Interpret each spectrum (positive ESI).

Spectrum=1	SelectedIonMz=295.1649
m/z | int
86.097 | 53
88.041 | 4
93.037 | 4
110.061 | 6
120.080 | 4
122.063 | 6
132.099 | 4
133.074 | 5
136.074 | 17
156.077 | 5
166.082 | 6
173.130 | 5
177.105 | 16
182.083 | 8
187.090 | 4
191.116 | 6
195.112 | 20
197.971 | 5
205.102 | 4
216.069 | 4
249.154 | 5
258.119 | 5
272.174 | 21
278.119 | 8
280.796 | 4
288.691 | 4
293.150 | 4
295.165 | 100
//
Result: C15H23N2O4+; most likely C15H22N2O4 as [M+H]+. No structure assigned. Class: Carboxylic acids and derivatives. Estimated probability 0.85. RT = 1.5 min.
Assigned peaks: 295.165 C15H23N2O4+ precursor; 195.112 C10H15N2O2+ (C5H8O2 lost); 182.083 C12H10N2+•; 86.097 C5H12N+

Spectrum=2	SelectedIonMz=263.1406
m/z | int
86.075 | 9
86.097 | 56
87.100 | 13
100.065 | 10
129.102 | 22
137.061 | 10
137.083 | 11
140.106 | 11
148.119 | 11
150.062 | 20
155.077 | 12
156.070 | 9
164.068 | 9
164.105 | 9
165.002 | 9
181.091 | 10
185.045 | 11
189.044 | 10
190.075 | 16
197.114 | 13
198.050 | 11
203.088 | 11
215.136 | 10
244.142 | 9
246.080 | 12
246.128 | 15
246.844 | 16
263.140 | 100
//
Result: Small ions: 129.102 C6H13N2O+, 86.097 C5H12N+. Commonly read as 86.097 (leucine or isoleucine immonium), though other structures fit. RT = 1.5 min

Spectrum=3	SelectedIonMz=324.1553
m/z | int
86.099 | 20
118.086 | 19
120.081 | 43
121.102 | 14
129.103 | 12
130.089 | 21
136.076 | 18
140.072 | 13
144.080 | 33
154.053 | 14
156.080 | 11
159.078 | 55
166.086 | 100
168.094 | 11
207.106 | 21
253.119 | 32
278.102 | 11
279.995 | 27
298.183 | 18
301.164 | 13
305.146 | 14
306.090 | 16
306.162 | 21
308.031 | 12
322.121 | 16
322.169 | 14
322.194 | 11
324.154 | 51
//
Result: Ion formula probably C15H22N3O5+. RT = 1.5 min

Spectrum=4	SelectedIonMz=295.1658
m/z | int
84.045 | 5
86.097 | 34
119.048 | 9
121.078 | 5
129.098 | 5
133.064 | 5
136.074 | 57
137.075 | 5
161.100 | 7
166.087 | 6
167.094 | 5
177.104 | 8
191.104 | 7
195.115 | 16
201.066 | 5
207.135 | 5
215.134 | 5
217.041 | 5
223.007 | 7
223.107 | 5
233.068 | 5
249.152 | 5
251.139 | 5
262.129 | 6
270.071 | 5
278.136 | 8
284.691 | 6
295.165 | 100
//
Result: The ion is C15H23N2O4+. This scan alone may not settle the call. RT = 1.5 min

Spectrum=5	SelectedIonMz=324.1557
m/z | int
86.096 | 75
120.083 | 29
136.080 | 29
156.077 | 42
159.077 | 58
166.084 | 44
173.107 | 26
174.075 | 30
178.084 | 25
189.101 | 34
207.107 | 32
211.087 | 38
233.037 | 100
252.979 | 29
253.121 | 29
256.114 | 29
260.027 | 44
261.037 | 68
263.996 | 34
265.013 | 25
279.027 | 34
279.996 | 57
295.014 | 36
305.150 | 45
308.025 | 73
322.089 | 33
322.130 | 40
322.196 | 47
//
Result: Small ions: 173.107 C11H13N2+, 159.077 C6H11N2O3+, 86.096 C5H12N+. Commonly read as 86.096 (leucine or isoleucine immonium), though other structures fit. RT = 1.5 min

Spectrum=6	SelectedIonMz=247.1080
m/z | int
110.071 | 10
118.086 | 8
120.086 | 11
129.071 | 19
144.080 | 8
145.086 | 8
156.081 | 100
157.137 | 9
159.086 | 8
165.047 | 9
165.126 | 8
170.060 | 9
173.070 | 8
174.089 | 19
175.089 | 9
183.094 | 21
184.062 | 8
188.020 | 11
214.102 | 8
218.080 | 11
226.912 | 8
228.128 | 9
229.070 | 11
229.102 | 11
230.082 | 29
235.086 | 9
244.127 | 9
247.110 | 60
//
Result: Formula candidates: C13H15N2O3+ (score 0.91, explains 42%). The first would be C13H14N2O3 as [M+H]+. If C13H15N2O3+: assigned ions: 230.082 C13H12NO3+, 218.080 C12H12NO3+, 170.060 C11H8NO+, 156.081 C11H10N+, 144.080 C10H10N+, 129.071 C10H9+. Neutral losses: NH3 to 230.082. RT = 1.5 min

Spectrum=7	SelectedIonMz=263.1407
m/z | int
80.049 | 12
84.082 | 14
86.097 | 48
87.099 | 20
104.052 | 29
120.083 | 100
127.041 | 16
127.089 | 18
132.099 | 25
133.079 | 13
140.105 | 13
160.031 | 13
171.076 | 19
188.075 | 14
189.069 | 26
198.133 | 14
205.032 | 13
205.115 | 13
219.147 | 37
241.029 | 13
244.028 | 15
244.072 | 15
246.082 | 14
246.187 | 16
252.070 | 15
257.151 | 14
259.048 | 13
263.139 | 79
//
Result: No confident match or formula. RT = 1.5 min

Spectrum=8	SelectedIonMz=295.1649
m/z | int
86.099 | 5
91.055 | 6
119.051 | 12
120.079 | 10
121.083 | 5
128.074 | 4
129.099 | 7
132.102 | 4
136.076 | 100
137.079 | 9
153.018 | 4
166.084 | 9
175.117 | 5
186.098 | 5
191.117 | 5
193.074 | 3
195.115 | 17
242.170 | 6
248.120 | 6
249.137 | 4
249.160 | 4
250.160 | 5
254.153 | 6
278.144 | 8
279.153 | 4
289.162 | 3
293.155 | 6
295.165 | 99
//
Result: [M+H]+ of C15H22N2O4; probably H-Tyr-Leu-OH, CC(C)CC(NC(=O)C(N)Cc1ccc(O)cc1)C(=O)O or a near isomer. Class: Carboxylic acids and derivatives. Estimated probability 0.75. RT = 1.5 min.
Assigned peaks: 295.165 C15H23N2O4+ precursor; 249.160 C14H21N2O2+ (CH2O2 lost); 136.076 C8H10NO+ (C7H13NO3 lost); 132.102 C6H14NO2+ (C9H9NO2 lost); 91.055 C7H7+
Possible structures for C15H22N2O4 [M+H]+ (probability): H-Tyr-Leu-OH, CC(C)CC(NC(=O)C(N)Cc1ccc(O)cc1)C(=O)O, p=0.14; H-Tyr-Ile-OH, CCC(C)C(NC(=O)C(N)Cc1ccc(O)cc1)C(=O)O, p=0.07; CCCCC(NC(=O)C(N)Cc1ccc(O)cc1)C(=O)O, p=0.07; other, p=0.72

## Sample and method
Source: Mus musculus
MS platform: maXis
Preparation in this study: Tissue and biofluid extracts analysed by LC-MS/MS on a Bruker maXis qTOF; dilution series and pooled mixes included as quality controls.
Treatment: poly I:C, no Streptococcus
Material: cecum
Study: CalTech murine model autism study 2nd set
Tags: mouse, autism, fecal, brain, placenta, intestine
